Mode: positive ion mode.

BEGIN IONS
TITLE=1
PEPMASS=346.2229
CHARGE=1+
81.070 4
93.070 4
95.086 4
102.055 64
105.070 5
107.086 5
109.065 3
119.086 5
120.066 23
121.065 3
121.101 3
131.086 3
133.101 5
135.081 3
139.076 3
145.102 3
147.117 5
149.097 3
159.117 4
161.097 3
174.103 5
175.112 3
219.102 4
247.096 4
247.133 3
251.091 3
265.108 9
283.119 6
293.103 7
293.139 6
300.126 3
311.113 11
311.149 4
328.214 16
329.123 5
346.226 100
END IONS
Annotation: Ranked ion formulas (unconfirmed): C17H32NO6+, score 0.82. If right, neutral C17H31NO6, [M+H]+. Under C17H32NO6+: main product ions: 247.133 C15H19O3+, 175.112 C12H15O+, 161.097 C11H13O+, 159.117 C12H15+, 149.097 C10H13O+, 147.117 C11H15+, 145.102 C11H13+, 139.076 C8H11O2+, 135.081 C9H11O+, 133.101 C10H13+, 131.086 C10H11+, 121.101 C9H13+, 121.065 C8H9O+, 120.066 C4H10NO3+, 119.086 C9H11+, 109.065 C7H9O+, 107.086 C8H11+, 105.070 C8H9+, 102.055 C4H8NO2+, 95.086 C7H11+, 93.070 C7H9+, 81.070 C6H9+. RT 254 s.

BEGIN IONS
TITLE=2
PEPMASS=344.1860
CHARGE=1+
86.097 5 C5H12N+
89.060 3
133.086 2
148.112 64 C10H14N+ loss of C10H12O4
197.173 3
199.181 2
243.102 2
245.118 3 C15H17O3+ loss of C5H9NO
263.092 2
263.128 4 C15H19O4+ loss of C5H7N
281.102 3
281.139 2
291.123 5
309.097 4
309.133 7
312.200 3
327.144 3
344.186 100 C20H26NO4+ precursor
END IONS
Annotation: Best ion formula, uncertain: C20H26NO4+. Confidence 0.85. RT 258 s.

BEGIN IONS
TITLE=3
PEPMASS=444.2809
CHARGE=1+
87.044 6 C4H7O2+
89.060 61 C4H9O2+
99.044 6 C5H7O2+
101.060 13 C5H9O2+
103.039 5 C4H7O3+
117.055 100 C5H9O3+
133.086 52 C6H13O3+
145.086 36 C7H13O3+
161.081 14 C7H13O4+
177.112 16 C8H17O4+
189.112 9 C9H17O4+
345.138 3
363.145 4
391.139 4
399.223 15 C17H35O10+ loss of C2H7N
409.151 5
427.254 9 C19H39O10+ loss of NH3
END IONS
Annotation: Tentatively CCOC(=O)CCOCCOCCOCCOCCOCCOCCOCCO or a related isomer (C19H38O10, [M+NH4]+). Confidence 0.52. RT 260 s.
Possible structures for C19H38O10 [M+NH4]+ (probability): CCOC(=O)CCOCCOCCOCCOCCOCCOCCOCCO, p=0.37; not listed, p=0.63

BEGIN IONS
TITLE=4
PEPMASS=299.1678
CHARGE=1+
79.054 7 C6H7+
81.070 41 C6H9+
83.049 10 C5H7O+
91.054 8 C7H7+
93.070 33 C7H9+
95.049 9 C6H7O+
95.086 14 C7H11+
105.070 8 C8H9+ loss of C8H18O3S
107.086 21 C8H11+ loss of C8H16O3S
111.044 11 C6H7O2+ loss of C10H20OS
117.070 7 C9H9+ loss of C7H18O3S
119.086 12 C9H11+ loss of C7H16O3S
121.101 13 C9H13+ loss of C7H14O3S
123.117 53 C9H15+ loss of C7H12O3S
131.086 13 C10H11+ loss of C6H16O3S
133.101 7 C10H13+ loss of C6H14O3S
135.081 13 C9H11O+ loss of C7H16O2S
137.060 7 C8H9O2+ loss of C8H18OS
141.073 100 C8H13S+ loss of C8H14O3
145.101 9 C11H13+ loss of C5H14O3S
147.081 7 C10H11O+ loss of C6H16O2S
161.096 8 C11H13O+ loss of C5H14O2S
163.075 11 C10H11O2+ loss of C6H16OS
165.091 8 C10H13O2+ loss of C6H14OS
173.133 22 C13H17+ loss of C3H10O3S
175.076 8
187.148 7 C14H19+ loss of C2H8O3S
189.091 10
191.107 7 C12H15O2+ loss of C4H12OS
207.101 8 C12H15O3+ loss of C4H12S
211.152 10 C13H23S+ loss of C3H4O3
217.122 7 C14H17O2+ loss of C2H10OS
235.096 12
263.128 8
281.102 12
299.169 87 C16H27O3S+ precursor
END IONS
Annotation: Best ion formula, uncertain: C16H27O3S+. A better scan would help confirm this. Confidence 0.72. RT 265 s.

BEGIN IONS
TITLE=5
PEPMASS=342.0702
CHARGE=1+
89.060 3
144.057 6
158.073 100 C11H10O+•
159.081 79 C11H11O+ loss of C4H10BrNO2
160.088 18 C11H12O+•
198.975 14 C8H8BrO+ loss of C7H13NO2
204.078 40 C12H12O3+•
214.970 11 C8H8BrO2+ loss of C7H13NO
236.991 12 C11H10BrO+ loss of C4H11NO2
255.002 3
264.986 5 C12H10BrO2+ loss of C3H11NO
282.997 77 C12H12BrO3+ loss of C3H9N
307.118 5
324.145 4
325.128 4
342.070 20 C15H21BrNO3+ precursor
END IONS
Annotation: Best ion formula, uncertain: C15H21BrNO3+. Confidence 0.65. RT 268 s.

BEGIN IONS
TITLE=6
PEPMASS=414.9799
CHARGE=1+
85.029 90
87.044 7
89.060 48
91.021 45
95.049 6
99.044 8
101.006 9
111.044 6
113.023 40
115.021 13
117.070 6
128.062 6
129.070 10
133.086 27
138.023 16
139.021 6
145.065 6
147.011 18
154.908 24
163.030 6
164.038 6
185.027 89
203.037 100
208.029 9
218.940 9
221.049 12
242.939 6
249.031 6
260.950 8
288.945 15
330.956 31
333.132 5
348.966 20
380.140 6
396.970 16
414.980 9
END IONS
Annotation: Losses from the precursor: H2O to 396.970. Small ions: 133.086 C6H13O3+, 129.070 C10H9+, 117.070 C9H9+, 113.023 C5H5O3+, 111.044 C6H7O2+, 99.044 C5H7O2+, 95.049 C6H7O+, 89.060 C4H9O2+, 87.044 C4H7O2+, 85.029 C4H5O2+. Possible markers: 133.086 (polyethylene glycol unit), 89.060 (polyethylene glycol unit). RT 275 s.

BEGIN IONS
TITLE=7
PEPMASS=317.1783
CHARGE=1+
79.054 2 C6H7+
81.070 10 C6H9+
83.086 4 C6H11+
93.070 9 C7H9+
95.049 3 C6H7O+
95.086 10 C7H11+
101.042 2 C5H9S+
105.070 2 C8H9+
107.086 7 C8H11+
109.065 3 C7H9O+
109.101 2 C8H13+
111.080 2 C7H11O+
119.086 3 C9H11+ loss of C7H18O4S
121.065 6 C8H9O+ loss of C8H20O3S
121.101 4 C9H13+ loss of C7H16O4S
123.117 7 C9H15+ loss of C7H14O4S
131.016 2 C5H7O2S+ loss of C11H22O2
131.086 3 C10H11+ loss of C6H18O4S
135.081 5 C9H11O+ loss of C7H18O3S
135.117 2 C10H15+ loss of C6H14O4S
139.075 2 C8H11O2+ loss of C8H18O2S
145.101 3 C11H13+ loss of C5H16O4S
149.133 2 C11H17+ loss of C5H12O4S
151.075 2 C9H11O2+ loss of C7H18O2S
153.091 3 C9H13O2+ loss of C7H16O2S
163.076 5 C10H11O2+ loss of C6H18O2S
163.148 2 C12H19+ loss of C4H10O4S
171.117 2 C13H15+ loss of C3H14O4S
173.133 8 C13H17+ loss of C3H12O4S
177.091 2
181.086 4 C10H13O3+ loss of C6H16OS
187.148 2 C14H19+ loss of C2H10O4S
229.089 5 C11H17O3S+ loss of C5H12O
271.135 2
299.135 2
317.179 100 C16H29O4S+ precursor
END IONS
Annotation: Best ion formula, uncertain: C16H29O4S+. Another ion of the same compound would help confirm this. Confidence 0.72. RT 276 s.

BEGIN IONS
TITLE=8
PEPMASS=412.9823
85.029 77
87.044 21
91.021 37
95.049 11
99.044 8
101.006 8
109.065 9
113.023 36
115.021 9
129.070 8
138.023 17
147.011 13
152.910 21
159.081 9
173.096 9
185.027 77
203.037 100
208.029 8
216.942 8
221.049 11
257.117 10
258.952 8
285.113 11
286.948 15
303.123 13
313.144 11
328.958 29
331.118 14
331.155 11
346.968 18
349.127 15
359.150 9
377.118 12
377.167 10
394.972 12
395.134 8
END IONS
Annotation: Likely metal adduct ion. Confidence 0.55. RT 276 s.

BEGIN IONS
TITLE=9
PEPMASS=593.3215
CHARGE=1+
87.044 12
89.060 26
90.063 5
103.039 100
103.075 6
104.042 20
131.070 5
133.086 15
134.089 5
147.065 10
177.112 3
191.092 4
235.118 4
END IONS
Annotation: Small ions: 147.065 C6H11O4+, 133.086 C6H13O3+, 131.070 C6H11O3+, 103.075 C5H11O2+, 103.039 C4H7O3+, 89.060 C4H9O2+, 87.044 C4H7O2+. Possible markers: 133.086 (polyethylene glycol unit), 89.060 (polyethylene glycol unit). Ranked ion formulas (unconfirmed): C34H45N2O7+, score 0.11. RT 278 s.

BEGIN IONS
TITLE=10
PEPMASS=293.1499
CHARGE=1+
95.049 6 C6H7O+ loss of C9H14N2O3
98.060 13 C5H8NO+ loss of C10H13NO3
112.076 13 C6H10NO+ loss of C9H11NO3
119.086 7 C9H11+ loss of C6H10N2O4
124.076 23 C7H10NO+ loss of C8H11NO3
131.086 5 C10H11+ loss of C5H10N2O4
133.101 6 C10H13+ loss of C5H8N2O4
138.092 6 C8H12NO+ loss of C7H9NO3
145.101 7 C11H13+ loss of C4H8N2O4
157.101 6 C12H13+ loss of C3H8N2O4
159.081 6 C11H11O+ loss of C4H10N2O3
159.117 13 C12H15+ loss of C3H6N2O4
164.071 14 C9H10NO2+ loss of C6H11NO2
173.096 7 C12H13O+ loss of C3H8N2O3
178.086 33 C10H12NO2+ loss of C5H9NO2
181.098 9 C9H13N2O2+ loss of C6H8O2
187.112 12 C13H15O+ loss of C2H6N2O3
190.086 5 C11H12NO2+ loss of C4H9NO2
196.097 36 C10H14NO3+ loss of C5H7NO
201.091 6 C13H13O2+ loss of C2H8N2O2
201.128 8 C14H17O+ loss of CH4N2O3
202.123 24 C13H16NO+ loss of C2H5NO3
204.139 8 C13H18NO+ loss of C2H3NO3
205.122 6 C13H17O2+ loss of C2H4N2O2
215.106 8 C14H15O2+ loss of CH6N2O2
229.122 12
230.118 12 C14H16NO2+ loss of CH5NO2
232.134 10 C14H18NO2+ loss of CH3NO2
233.118 6 C14H17O3+ loss of CH4N2O
247.146 35
248.128 33 C14H18NO3+ loss of CH3NO
257.122 6
275.100 7
275.135 16
276.123 12 C15H18NO4+ loss of NH3
293.149 100 C15H21N2O4+ precursor
END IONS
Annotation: Likely formula C15H20N2O4 ([M+H]+, ion C15H21N2O4+). Confidence 0.72. RT 281 s.

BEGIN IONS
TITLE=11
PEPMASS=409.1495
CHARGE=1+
95.049 41 C6H7O+
105.070 46 C8H9+
109.065 44 C7H9O+
121.065 37 C8H9O+
135.081 37 C9H11O+
147.081 40 C10H11O+
157.101 37 C12H13+
159.080 39 C11H11O+
163.076 40 C10H11O2+
173.096 37 C12H13O+
189.091 39 C12H13O2+
211.112 50 C15H15O+ loss of C5H10O8
215.107 39 C14H15O2+ loss of C6H10O7
239.108 40 C16H15O2+ loss of C4H10O7
241.123 40 C16H17O2+ loss of C4H8O7
243.102 40 C15H15O3+ loss of C5H10O6
253.123 38 C17H17O2+ loss of C3H8O7
255.138 40 C17H19O2+ loss of C3H6O7
257.117 46 C16H17O3+ loss of C4H8O6
271.133 48 C17H19O3+ loss of C3H6O6
285.113 52 C17H17O4+ loss of C3H8O5
285.149 39 C18H21O3+ loss of C2H4O6
299.128 72 C18H19O4+ loss of C2H6O5
317.139 51 C18H21O5+ loss of C2H4O4
327.123 78 C19H19O5+ loss of CH6O4
327.160 55
345.134 100 C19H21O6+ loss of CH2O2 + H2O
345.171 46
349.130 37 C18H21O7+ loss of C2H4O2
355.155 42
363.145 63 C19H23O7+ loss of CH2O2
373.128 85 C20H21O7+ loss of 2 H2O
373.166 67
391.141 93 C20H23O8+ loss of H2O
391.180 61
409.151 92 C20H25O9+ precursor
END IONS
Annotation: Tentatively Eurycomanone, C=C1C(O)C2(O)OCC34C(CC5C(C)=CC(=O)C(O)C5(C)C23)OC(=O)C(O)C14O or a related isomer (C20H24O9, [M+H]+). Confidence 0.54. RT 284 s.
Possible structures for C20H24O9 [M+H]+ (probability): Eurycomanone, C=C1C(O)C2(O)OCC34C(CC5C(C)=CC(=O)C(O)C5(C)C23)OC(=O)C(O)C14O, p=0.18; CC1C(=O)OC2C(O)C34C5CC(C(C)(C)C)C36CC(=O)OC6OC4(C(=O)O5)C12O, p=0.09; CC1=CC(=O)C(O)C2(C)C1CC1OC(=O)C(O)C3(O)C(C)C4(O)C(=O)OCC13C42, p=0.07; not listed, p=0.66

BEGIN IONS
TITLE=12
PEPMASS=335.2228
80.055 16
87.044 8 C4H7O2+
89.060 100
102.068 15
124.081 8
133.086 58
145.101 3
146.094 4
155.099 7
157.101 4
164.105 4
173.096 3
177.112 21
199.126 5
211.112 3
221.138 5
229.122 4
243.136 4
253.122 3
271.134 7
283.175 3
289.145 6
299.129 4
317.107 3
317.142 8
END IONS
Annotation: Likely formula C20H30O4 ([M+H]+, ion C20H31O4+). Confidence 0.79. RT 286 s.
Possible structures for C20H30O4 [M+H]+ (probability): Prostaglandin J2, CCCCCC(O)C=CC1C(=O)C=CC1CC=CCCCC(=O)O, p=0.10; not listed, p=0.90

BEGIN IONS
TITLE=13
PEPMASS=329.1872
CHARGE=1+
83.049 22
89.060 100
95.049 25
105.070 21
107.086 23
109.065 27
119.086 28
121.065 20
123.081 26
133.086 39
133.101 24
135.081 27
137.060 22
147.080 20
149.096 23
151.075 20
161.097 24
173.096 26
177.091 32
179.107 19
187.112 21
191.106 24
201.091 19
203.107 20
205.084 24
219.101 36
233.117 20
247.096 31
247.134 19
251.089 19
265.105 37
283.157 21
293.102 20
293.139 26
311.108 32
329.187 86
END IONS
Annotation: Small ions: 149.096 C10H13O+, 135.081 C9H11O+, 133.101 C10H13+, 133.086 C6H13O3+, 123.081 C8H11O+, 121.065 C8H9O+, 119.086 C9H11+, 109.065 C7H9O+, 107.086 C8H11+, 105.070 C8H9+, 95.049 C6H7O+, 89.060 C4H9O2+, 83.049 C5H7O+. Possible markers: 133.086 (polyethylene glycol unit), 89.060 (polyethylene glycol unit). RT 286 s.

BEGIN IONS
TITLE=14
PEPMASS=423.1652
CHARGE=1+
95.049 24 C6H7O+
105.070 26 C8H9+
109.065 36 C7H9O+
135.080 27 C9H11O+
145.101 25 C11H13+
157.101 28 C12H13+
173.096 28 C12H13O+
187.112 29 C13H15O+
201.091 25 C13H13O2+
211.112 28 C15H15O+
215.107 31 C14H15O2+
225.129 25 C16H17O+ loss of C5H10O8
229.123 28 C15H17O2+ loss of C6H10O7
241.123 31 C16H17O2+ loss of C5H10O7
246.222 70
253.123 29 C17H17O2+ loss of C4H10O7
257.117 27 C16H17O3+ loss of C5H10O6
264.232 100
267.139 32 C18H19O2+ loss of C3H8O7
271.134 24 C17H19O3+ loss of C4H8O6
281.118 25 C18H17O3+ loss of C3H10O6
285.150 24 C18H21O3+ loss of C3H6O6
295.134 30 C19H19O3+ loss of C2H8O6
299.129 38 C18H19O4+ loss of C3H8O5
313.145 41 C19H21O4+ loss of C2H6O5
341.139 56 C20H21O5+ loss of CH6O4
341.177 26
345.136 27
359.151 59
369.130 24
377.162 37
387.141 49
387.191 28
405.155 59 C21H25O8+ loss of H2O
405.276 64
423.164 62 C21H27O9+ precursor
END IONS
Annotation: Likely formula C21H26O9 ([M+H]+, ion C21H27O9+). Confidence 0.90. RT 292 s.

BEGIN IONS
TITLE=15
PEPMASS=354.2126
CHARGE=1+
89.060 4
125.060 5 C7H9O2+
143.070 7 C7H11O3+
169.086 13 C9H13O3+ loss of C6H19NO5
187.097 100 C9H15O4+ loss of C6H17NO4
195.123 5 C8H19O5+ loss of C7H13NO3
231.122 8
268.189 3
290.143 3
291.123 3
301.144 3
319.117 4
319.178 19
336.147 7
337.128 5
337.166 4
END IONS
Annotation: Likely formula C15H28O8 ([M+NH4]+, ion C15H32NO8+). A better scan would help confirm this. Confidence 0.76. RT 294 s.

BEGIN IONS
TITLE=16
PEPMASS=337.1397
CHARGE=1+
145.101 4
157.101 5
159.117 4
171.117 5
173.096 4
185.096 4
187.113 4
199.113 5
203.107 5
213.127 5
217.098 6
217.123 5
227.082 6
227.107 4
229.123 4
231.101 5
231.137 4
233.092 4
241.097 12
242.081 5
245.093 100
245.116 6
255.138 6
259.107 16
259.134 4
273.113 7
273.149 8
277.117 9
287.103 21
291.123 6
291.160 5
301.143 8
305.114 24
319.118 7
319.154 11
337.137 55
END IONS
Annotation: Losses from the precursor: CH4O to 305.114. Small ions: 171.117 C13H15+, 157.101 C12H13+. Ranked ion formulas (unconfirmed): C16H21N2O6+, score 0.44. RT 298 s.

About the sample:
Source given for the study: environmental samples
MS platform: Q Exactive
Material: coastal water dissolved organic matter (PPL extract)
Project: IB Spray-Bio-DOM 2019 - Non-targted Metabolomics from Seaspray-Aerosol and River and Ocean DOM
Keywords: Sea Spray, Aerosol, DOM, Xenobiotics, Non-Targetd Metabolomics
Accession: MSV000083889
